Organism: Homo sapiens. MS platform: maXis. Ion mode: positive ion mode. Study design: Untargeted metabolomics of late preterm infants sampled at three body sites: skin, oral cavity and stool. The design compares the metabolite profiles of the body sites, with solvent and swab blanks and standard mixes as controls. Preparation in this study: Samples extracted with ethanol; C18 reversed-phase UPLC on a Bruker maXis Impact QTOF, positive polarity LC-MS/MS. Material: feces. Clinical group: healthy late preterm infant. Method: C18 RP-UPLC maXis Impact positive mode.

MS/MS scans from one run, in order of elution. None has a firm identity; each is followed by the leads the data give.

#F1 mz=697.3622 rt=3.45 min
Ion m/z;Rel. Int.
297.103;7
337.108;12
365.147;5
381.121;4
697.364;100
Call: C30H58NaO16+; most likely C30H58O16 as [M+Na]+. No structure assigned. This ion alone may not settle the call. Confidence 0.85.

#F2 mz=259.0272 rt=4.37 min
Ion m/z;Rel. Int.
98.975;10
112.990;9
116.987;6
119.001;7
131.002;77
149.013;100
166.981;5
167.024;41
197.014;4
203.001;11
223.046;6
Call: Reads as metal adduct ion. Confidence 0.82.

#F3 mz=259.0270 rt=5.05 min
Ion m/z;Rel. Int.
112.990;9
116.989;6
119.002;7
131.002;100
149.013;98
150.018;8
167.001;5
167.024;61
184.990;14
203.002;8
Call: Reads as metal adduct ion. Confidence 0.82.

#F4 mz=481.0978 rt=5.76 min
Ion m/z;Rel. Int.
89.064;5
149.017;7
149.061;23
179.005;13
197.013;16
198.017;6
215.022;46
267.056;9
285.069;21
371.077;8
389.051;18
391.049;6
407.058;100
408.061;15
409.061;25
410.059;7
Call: Formula candidates: C15H22N4O12P+ (score 0.12, explains 96%). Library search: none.

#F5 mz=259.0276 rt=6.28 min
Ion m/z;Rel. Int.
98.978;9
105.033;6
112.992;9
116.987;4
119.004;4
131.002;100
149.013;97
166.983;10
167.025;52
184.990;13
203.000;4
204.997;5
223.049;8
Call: Reads as metal adduct ion. Confidence 0.82.

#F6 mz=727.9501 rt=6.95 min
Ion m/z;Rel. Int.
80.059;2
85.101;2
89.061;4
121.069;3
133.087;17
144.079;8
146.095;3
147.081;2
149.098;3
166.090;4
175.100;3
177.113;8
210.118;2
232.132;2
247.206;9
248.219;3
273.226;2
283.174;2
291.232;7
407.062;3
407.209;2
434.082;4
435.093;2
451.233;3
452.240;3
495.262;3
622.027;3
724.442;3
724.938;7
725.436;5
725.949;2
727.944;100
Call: Fragments with one fitting formula: 89.061 C4H9O2+, 85.101 C6H13+. Possible markers: 89.061 (polyethylene glycol unit). Formula: undetermined. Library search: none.

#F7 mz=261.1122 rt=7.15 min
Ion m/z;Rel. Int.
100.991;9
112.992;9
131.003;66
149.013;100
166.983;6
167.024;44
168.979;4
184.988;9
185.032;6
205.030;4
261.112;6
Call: Likely calcium adduct ion: CaC7H22N2O4Na+. Confidence 0.60.

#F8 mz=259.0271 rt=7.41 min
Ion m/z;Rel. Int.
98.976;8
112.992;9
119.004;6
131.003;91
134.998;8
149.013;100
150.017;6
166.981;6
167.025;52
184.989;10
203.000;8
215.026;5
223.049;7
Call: Reads as metal adduct ion. Confidence 0.82.

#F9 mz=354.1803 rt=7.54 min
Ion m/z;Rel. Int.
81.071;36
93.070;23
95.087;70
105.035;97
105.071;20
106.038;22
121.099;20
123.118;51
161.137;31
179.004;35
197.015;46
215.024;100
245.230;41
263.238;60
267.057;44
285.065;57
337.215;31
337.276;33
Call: Fragments with one fitting formula: 123.118 C9H15+, 95.087 C7H11+, 81.071 C6H9+. Formula: undetermined. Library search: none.
